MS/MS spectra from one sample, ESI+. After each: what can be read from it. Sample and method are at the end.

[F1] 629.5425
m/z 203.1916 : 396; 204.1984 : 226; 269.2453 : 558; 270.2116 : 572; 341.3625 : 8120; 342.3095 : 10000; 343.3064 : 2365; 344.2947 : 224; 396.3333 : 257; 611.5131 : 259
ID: Ion formula probably C41H71O4+. What was isolated is the M+2 isotope of that ion. Eluted at 1030 s.

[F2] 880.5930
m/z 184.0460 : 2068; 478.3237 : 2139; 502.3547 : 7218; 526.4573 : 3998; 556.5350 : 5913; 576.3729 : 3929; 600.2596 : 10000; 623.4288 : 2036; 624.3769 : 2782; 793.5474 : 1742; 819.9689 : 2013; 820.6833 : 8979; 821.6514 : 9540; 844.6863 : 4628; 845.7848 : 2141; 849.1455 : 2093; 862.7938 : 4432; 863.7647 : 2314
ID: Ion formula probably C45H87NO13P+. A better scan would help confirm this. Eluted at 1036 s.

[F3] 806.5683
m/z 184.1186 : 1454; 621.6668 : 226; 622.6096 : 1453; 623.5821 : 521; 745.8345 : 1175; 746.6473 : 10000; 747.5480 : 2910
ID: Ion formula probably C46H81NO8P+. A better scan would help confirm this. Much of the strong signal is not assigned to this ion. Eluted at 1058 s.

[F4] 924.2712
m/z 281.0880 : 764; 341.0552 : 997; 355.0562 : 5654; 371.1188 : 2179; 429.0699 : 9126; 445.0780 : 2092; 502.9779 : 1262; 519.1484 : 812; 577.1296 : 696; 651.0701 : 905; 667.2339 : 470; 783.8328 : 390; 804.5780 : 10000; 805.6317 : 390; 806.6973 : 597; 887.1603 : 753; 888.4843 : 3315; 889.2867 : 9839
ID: Likely siloxane background ion. A better scan would help confirm this. Estimated probability 0.93. Eluted at 1059 s.

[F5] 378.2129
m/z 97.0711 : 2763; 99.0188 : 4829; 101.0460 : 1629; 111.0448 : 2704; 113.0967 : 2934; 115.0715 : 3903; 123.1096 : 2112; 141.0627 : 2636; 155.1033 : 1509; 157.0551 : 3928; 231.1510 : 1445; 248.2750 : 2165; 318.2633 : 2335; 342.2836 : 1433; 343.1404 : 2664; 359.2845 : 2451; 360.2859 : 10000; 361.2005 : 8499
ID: Ion formula probably C17H32NO8+. A better scan would help confirm this. Much of the strong signal is not assigned to this ion. Eluted at 1063 s.

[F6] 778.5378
m/z 146.9824 : 6348 = C2H5NaO4P+; 184.0741 : 428; 313.2751 : 450 = C19H37O3+; 441.2396 : 215; 463.2238 : 493 = C23H37NaO6P+; 573.4897 : 2720 = C37H65O4+; 574.4935 : 367; 595.4721 : 10000; 596.4759 : 1310; 719.4651 : 2029 = C39H69NaO8P+ loss of C3H9N; 720.4700 : 300; 778.5387 : 636 = C42H78NNaO8P+ precursor
ID: Ion formula probably C42H78NNaO8P+. Class: Glycerophospholipids. Estimated probability 0.51. Eluted at 1073 s.

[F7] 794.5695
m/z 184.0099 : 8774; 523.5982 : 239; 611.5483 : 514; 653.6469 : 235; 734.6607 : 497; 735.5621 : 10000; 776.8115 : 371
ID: Ion formula probably C45H81NO8P+. A better scan would help confirm this. Eluted at 1078 s.

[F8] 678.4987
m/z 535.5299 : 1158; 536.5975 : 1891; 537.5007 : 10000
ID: Likely inorganic or metal-containing ion. A better scan would help confirm this. Estimated probability 0.75. Eluted at 1082 s.

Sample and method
Species: Homo sapiens
MS platform: LTQ Velos ETD
Study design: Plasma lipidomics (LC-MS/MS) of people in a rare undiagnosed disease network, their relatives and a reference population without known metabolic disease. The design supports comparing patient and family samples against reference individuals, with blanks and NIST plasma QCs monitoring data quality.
Sample metadata: method: LC-MS/MS lipidomics positive mode; clinical group: reference population, no known metabolic disease; material: blood plasma
Project: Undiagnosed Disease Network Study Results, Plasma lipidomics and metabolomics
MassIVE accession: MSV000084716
